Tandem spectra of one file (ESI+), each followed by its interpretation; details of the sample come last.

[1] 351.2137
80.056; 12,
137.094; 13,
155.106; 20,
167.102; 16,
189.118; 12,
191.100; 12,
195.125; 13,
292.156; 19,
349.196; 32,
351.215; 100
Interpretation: Tentative composition C18H32NaO5+. This ion alone may not settle the call. RT = 4.5 min

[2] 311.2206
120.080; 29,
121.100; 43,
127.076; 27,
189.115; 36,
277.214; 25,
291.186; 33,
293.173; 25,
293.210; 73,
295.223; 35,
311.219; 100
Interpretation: By mass alone: 121.100 C9H13+, 120.080 C8H10N+. Commonly read as 120.080 (phenylalanine immonium), though other structures fit. RT = 4.5 min

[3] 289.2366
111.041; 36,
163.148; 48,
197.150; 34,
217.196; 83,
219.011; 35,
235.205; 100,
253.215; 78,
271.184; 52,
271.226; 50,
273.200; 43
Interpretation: Tentative composition C16H33O4+. Much of the strong signal is not assigned to this ion. RT = 4.5 min

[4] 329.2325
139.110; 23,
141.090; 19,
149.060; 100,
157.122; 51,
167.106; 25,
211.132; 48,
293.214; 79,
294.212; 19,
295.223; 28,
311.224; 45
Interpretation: Ion formula C18H33O5+; adduct and structure open. RT = 4.5 min

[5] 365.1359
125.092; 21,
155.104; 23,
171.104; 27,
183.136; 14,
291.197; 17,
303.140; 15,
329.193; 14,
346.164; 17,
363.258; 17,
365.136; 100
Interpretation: Tentative composition C20H22NaO5+. This scan alone may not settle the call. Much of the strong signal is not assigned to this ion. RT = 4.6 min

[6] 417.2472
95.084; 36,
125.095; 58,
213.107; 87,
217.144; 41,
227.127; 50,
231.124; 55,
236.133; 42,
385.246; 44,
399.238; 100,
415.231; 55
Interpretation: No annotation. RT = 4.6 min

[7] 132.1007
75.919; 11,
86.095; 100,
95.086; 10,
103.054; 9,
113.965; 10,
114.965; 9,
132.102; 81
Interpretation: Losses from the precursor: CH2O2 to 86.095. RT = 4.6 min

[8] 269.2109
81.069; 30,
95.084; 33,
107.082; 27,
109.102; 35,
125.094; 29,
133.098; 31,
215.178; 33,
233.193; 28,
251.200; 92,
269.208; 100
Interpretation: Ion formula C16H29O3+; adduct and structure open. RT = 4.7 min

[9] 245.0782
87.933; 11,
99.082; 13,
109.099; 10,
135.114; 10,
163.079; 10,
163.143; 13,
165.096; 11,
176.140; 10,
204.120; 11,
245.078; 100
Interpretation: Tentative composition C12H14NaO4+. This scan alone may not settle the call. RT = 4.7 min

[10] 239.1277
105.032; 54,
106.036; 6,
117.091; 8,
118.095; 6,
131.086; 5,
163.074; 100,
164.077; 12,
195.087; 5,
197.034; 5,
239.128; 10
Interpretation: Likely formula C13H18O4 ([M+H]+, ion C13H19O4+). This scan alone may not settle the call. Estimated probability 0.86. RT = 4.7 min.
Peak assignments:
105.032: C7H5O+
117.091: C6H13O2+
131.086: C10H11+
163.074: C10H11O2+ (C3H8O2 lost)
239.128: C13H19O4+ precursor
Possible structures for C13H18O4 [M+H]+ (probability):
1-(2-hydroxypropoxy)propan-2-yl benzoate, CC(O)COCC(C)OC(=O)c1ccccc1: 31%
1-(1-hydroxypropan-2-yloxy)propan-2-yl benzoate, CC(CO)OCC(C)OC(=O)c1ccccc1: 8%
not listed: 61%

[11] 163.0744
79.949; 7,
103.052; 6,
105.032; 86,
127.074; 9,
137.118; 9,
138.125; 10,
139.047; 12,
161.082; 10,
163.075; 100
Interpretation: Ion formula C10H11O2+; adduct and structure open. This scan alone may not settle the call. Much of the strong signal is not assigned to this ion. RT = 4.7 min

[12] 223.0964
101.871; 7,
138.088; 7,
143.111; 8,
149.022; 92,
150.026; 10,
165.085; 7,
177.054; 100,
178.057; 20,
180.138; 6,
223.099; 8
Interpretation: Likely Diethyl phthalate, CCOC(=O)c1ccccc1C(=O)OCC (C12H14O4, [M+H]+). This scan alone may not settle the call. Estimated probability 0.80. RT = 4.7 min.
Peak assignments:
149.022: C8H5O3+ (C4H10O lost)
177.054: C10H9O3+ (C2H6O lost)
Possible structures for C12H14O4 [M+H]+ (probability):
Diethyl phthalate, CCOC(=O)c1ccccc1C(=O)OCC: 80%
not listed: 20%

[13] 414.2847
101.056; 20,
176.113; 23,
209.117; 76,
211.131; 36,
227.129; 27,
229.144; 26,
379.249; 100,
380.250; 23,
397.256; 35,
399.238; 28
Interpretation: Tentative composition C22H40NO6+. RT = 4.8 min

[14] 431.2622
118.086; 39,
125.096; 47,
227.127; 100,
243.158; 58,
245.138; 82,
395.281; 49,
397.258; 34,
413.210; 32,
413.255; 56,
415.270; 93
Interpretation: By mass alone: 125.096 C8H13O+, 118.086 C5H12NO2+. RT = 4.8 min

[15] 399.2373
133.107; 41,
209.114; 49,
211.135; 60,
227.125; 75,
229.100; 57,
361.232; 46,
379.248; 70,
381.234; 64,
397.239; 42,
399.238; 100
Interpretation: Tentative composition C21H35O7+. This scan alone may not settle the call. Much of the strong signal is not assigned to this ion. RT = 4.8 min

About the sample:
Organism or sample type: Homo sapiens
Instrument: maXis
Preparation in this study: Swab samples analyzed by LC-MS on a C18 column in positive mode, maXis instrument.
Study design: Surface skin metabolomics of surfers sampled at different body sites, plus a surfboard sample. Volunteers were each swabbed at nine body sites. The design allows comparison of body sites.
Method: C18 column, positive mode, maXis
Material: skin swab, nose
Dataset: Surferbiome London
Accession: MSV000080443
